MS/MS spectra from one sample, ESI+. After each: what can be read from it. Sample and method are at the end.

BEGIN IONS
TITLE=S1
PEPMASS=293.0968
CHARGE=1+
55.0539 3
56.0491 4 C3H6N+
56.9643 13
57.0695 3
60.0439 4 C2H6NO+
67.0537 4 C5H7+
69.0692 4
74.0595 11 C3H8NO+
79.0535 2
81.0691 7 C6H9+
86.0593 19 C4H8NO+
88.0385 12 C3H6NO2+
93.0691 3
95.0848 5 C7H11+ (C3H6N2O8 lost)
102.0542 7 C4H8NO2+ (C6H9NO6 lost)
104.0695 2
114.0542 17 C5H8NO2+ (C5H9NO6 lost)
124.9901 6
132.0647 100 C5H10NO3+ (C5H7NO5 lost)
143.0007 16
149.0223 4
160.0597 93 C6H10NO4+ (C4H7NO4 lost)
161.0114 17
162.9829 2
224.9914 3
243.0030 22
245.0363 6
261.0137 20
END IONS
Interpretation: [M+H]+ of C10H16N2O8, probably EDTA, O=C(O)CN(CCN(CC(=O)O)CC(=O)O)CC(=O)O. Confidence 0.90. Retention time: 2.3 min.
Possible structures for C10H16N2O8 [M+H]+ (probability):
- EDTA, O=C(O)CN(CCN(CC(=O)O)CC(=O)O)CC(=O)O: 0.90
- other: 0.10

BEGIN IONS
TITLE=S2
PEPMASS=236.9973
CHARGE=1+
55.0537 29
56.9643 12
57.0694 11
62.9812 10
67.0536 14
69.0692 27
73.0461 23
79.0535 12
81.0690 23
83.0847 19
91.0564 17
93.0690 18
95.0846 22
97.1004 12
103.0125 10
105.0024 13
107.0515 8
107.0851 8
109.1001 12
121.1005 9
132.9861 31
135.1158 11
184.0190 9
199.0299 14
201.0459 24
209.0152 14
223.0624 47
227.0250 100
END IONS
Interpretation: Unknown. Retention time: 2.3 min.

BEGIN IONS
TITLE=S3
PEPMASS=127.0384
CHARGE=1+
55.0174 14 C3H3O+ (C3H4O2 lost)
55.0538 34 C4H7+ (C2O3 lost)
56.0572 5
56.9643 53
57.0330 17 C3H5O+ (C3H2O2 lost)
58.0648 4
58.9973 4
59.0486 9
64.9544 5
68.9965 100 C3HO2+ (C3H6O lost)
69.0329 12 C4H5O+ (C2H2O2 lost)
69.0694 6
70.0646 5
71.0678 11
83.0483 12 C5H7O+ (CO2 lost)
83.0596 11
83.0678 14
84.0436 12
84.9589 9
86.9923 4
92.9488 6
101.0188 8
101.0592 5
101.0783 10
105.0027 5
111.0430 4
119.0181 9
119.0292 31
END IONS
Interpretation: Ion formula C6H7O3+; adduct and structure open. A better scan would help confirm this. Confidence 0.97. Retention time: 2.3 min.

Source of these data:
Organism: Homo sapiens
Acquired on: Orbitrap Fusion Lumos
Sample: group: suite 3 material B; method: C18 HSS T3, positive mode; extract: cold ethanol protein precipitation; material: plasma (NIST RM 8231 suite)
Project: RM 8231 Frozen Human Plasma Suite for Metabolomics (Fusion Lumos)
